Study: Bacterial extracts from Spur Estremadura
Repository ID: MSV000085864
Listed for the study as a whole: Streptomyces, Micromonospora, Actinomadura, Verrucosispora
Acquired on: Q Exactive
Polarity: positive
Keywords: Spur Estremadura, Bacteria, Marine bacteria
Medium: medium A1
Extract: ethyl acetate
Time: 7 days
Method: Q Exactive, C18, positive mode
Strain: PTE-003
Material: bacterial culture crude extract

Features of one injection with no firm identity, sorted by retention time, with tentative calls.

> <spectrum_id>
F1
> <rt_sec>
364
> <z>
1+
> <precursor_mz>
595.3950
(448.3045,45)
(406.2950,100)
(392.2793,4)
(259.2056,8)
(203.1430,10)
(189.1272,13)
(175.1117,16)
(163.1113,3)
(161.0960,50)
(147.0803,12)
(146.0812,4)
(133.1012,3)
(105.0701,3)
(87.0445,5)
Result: Ranked ion formulas (unconfirmed): C32H55N2O8+, score 0.15.

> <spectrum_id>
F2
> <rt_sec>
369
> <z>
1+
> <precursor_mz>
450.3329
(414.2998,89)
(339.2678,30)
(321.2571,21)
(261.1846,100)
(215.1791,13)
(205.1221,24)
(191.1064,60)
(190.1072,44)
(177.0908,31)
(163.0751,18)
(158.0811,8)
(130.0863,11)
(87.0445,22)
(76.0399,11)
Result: By mass alone: 87.0445 C4H7O2+, 76.0399 C2H6NO2+.

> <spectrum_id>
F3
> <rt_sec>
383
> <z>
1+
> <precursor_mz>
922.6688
(307.2117,11) [C15H31O6+]
(249.1694,19) [C12H25O5+]
(233.1744,9) [C12H25O4+]
(231.1591,13) [C12H23O4+]
(191.1277,44) [C9H19O4+]
(175.1328,31) [C9H19O3+]
(173.1171,68) [C9H17O3+]
(133.0859,88) [C6H13O3+]
(117.0912,86) [C6H13O2+]
(115.0756,100) [C6H11O2+]
(113.0600,38) [C6H9O2+]
(99.0809,36) [C6H11O+]
(97.0652,30) [C6H9O+]
(75.0447,54) [C3H7O2+]
Result: Ion formula probably C45H96NO17+. (p = 0.58)

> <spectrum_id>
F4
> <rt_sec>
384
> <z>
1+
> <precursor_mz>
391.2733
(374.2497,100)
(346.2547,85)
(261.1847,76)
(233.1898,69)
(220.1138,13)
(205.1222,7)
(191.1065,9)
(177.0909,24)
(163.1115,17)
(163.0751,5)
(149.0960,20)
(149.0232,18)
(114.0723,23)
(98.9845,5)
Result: Ranked ion formulas (unconfirmed): C18H39N4O3S+, score 0.34.

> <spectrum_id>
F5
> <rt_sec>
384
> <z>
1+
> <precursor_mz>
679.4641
(679.4604,100) [C33H68NaO12+ precursor]
(532.3986,4)
(490.3940,6)
(434.2908,4)
(392.2795,9)
(358.2555,5)
(346.2550,22)
(233.1900,10) [C16H25O+]
(189.1272,4) [C13H17O+]
(175.1118,9) [C12H15O+]
(163.1119,3) [C11H15O+]
(161.0960,11) [C11H13O+]
(149.0957,2) [C10H13O+]
(147.0804,3) [C10H11O+]
Result: Ion formula probably C33H68NaO12+. Another ion of the same compound would help confirm this. (p = 0.75)

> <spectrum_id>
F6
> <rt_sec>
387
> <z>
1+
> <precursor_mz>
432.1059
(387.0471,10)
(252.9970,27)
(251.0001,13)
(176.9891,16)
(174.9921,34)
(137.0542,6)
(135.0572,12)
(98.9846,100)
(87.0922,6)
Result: Losses from the precursor: C2H7N to 387.0471. By mass alone: 87.0922 C4H11N2+.

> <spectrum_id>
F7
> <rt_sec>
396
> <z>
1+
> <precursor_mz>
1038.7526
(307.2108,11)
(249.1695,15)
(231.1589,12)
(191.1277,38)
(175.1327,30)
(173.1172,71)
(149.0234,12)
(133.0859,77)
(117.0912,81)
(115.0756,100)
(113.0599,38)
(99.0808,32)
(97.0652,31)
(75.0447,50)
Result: By mass alone: 75.0447 C3H7O2+.

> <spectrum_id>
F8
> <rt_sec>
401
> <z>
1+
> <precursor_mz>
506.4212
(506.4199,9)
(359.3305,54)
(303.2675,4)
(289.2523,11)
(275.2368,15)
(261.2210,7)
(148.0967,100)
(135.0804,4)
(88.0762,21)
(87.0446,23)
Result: Ranked ion formulas (unconfirmed): C31H56NO4+, score 0.88. Assuming C31H56NO4+: peaks explained: 359.3305 C25H43O+, 289.2523 C20H33O+, 275.2368 C19H31O+, 261.2210 C18H29O+, 148.0967 C6H14NO3+, 88.0762 C4H10NO+, 87.0446 C4H7O2+.
